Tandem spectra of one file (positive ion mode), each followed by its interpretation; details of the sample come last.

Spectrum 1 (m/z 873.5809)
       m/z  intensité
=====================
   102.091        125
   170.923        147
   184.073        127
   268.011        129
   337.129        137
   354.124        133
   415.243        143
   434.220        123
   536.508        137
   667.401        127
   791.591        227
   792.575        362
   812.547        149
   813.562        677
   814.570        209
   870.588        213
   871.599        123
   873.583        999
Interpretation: Neutral losses: C2H4O2 to 813.562. Observed at 10.3 min.

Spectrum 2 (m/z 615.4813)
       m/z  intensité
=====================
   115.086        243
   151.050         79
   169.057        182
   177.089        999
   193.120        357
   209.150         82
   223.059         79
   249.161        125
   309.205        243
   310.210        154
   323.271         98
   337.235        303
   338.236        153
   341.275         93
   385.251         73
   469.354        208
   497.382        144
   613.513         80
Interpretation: By mass alone: 115.086 C5H11N2O+. Observed at 10.8 min.

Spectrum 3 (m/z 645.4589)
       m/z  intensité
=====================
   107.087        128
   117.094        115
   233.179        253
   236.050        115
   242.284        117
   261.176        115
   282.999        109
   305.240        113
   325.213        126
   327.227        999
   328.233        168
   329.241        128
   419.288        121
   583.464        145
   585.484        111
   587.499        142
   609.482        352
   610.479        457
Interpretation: Neutral losses: HCl to 609.482. Observed at 12.1 min.

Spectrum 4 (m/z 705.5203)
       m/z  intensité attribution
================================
   173.099         85
   184.075        999
   186.077         80
   195.004         81
   211.098         91
   261.201        100
   267.117         81
   280.200        149
   298.144         84 C18H20NO3+
   533.410         81 C28H58N2O5P+
   587.469         77
   593.427         84 C30H62N2O7P+
   606.988         89
   645.505        131
   647.659         88
   702.418         80
   703.517        146
   705.521        304 C37H74N2O8P+ precursor
Interpretation: Best ion formula, uncertain: C37H74N2O8P+. (p = 0.58). Observed at 12.4 min.

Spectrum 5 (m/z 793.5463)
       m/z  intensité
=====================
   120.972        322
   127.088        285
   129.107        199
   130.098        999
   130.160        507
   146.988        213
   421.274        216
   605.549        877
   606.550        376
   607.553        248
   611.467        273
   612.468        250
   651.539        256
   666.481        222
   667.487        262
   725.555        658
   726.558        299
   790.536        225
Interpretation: By mass alone: 130.160 C8H20N+, 127.088 C6H11N2O+. Observed at 13.2 min.

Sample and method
Species named by the depositors: Homo sapiens
MS platform: maXis
Preparation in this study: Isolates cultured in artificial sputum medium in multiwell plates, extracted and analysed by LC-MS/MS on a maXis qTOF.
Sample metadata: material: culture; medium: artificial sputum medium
Dataset: CF Strains ASM Media
Keywords: Cystic Fibrosis, isolates, pathogen
Repository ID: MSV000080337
